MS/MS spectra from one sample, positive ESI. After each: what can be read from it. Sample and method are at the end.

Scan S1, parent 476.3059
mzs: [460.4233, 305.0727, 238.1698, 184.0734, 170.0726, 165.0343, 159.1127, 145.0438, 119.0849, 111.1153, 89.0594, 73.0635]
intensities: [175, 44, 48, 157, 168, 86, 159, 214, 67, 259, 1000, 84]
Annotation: [M+NH4]+ of C20H42O11, probably decaethylene glycol, OCCOCCOCCOCCOCCOCCOCCOCCOCCOCCO. Confidence 0.83. Retention time: 1.2 min.
Candidates for C20H42O11 [M+NH4]+, with the chance of each: decaethylene glycol, OCCOCCOCCOCCOCCOCCOCCOCCOCCOCCO 0.83; something else 0.17
Assigned peaks: m/z 89.0594 C4H9O2+ (piece *CCOCCO); m/z 119.0849 C9H11+; m/z 170.0726 C12H10O+•

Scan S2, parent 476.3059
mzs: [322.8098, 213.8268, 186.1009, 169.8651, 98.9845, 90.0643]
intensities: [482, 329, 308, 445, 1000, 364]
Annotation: Ion formula probably C20H46NO11+. This scan alone may not settle the call. Some main peaks are unassigned, so the spectrum may be mixed. Retention time: 1.2 min.

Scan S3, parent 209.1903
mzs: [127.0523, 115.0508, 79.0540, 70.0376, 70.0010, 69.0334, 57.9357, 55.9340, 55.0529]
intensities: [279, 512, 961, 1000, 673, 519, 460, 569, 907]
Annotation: Ion formula probably C14H25O+. This scan alone may not settle the call. Some main peaks are unassigned, so the spectrum may be mixed. Retention time: 1.2 min.

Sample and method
Organism: Tunicata
Mass spectrometer: 6545 Q-TOF LC/MS
Study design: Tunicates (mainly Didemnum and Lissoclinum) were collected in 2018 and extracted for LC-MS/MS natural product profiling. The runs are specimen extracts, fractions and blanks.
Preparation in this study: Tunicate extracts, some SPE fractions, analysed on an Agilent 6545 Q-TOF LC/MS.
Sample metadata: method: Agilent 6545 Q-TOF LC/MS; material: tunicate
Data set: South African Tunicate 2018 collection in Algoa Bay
